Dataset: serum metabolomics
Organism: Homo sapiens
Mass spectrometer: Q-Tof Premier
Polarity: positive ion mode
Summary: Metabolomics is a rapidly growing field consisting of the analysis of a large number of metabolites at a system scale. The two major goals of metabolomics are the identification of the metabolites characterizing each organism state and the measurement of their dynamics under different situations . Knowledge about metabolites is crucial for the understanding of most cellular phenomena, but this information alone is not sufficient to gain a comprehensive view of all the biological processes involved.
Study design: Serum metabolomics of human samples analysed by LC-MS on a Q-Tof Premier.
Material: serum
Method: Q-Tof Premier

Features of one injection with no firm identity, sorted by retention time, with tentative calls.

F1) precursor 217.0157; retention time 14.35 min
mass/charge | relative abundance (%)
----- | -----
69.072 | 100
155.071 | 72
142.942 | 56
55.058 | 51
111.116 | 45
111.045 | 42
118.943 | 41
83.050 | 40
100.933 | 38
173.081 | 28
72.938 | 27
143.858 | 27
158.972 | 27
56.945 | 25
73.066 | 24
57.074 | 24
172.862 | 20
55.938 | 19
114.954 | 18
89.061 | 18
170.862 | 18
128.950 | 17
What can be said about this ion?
No annotation.

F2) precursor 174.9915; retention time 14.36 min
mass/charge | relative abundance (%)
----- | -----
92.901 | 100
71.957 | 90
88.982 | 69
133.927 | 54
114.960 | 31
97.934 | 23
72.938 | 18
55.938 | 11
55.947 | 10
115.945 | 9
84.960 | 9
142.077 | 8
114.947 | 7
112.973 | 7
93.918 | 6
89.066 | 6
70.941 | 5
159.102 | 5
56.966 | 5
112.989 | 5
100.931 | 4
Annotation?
Likely inorganic or metal-containing ion.

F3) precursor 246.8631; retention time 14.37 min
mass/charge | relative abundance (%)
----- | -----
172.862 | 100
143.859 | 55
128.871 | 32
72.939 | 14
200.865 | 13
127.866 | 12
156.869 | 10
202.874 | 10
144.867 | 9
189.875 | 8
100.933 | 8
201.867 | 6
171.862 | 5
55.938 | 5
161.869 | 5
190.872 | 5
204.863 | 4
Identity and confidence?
Likely inorganic or metal-containing ion.
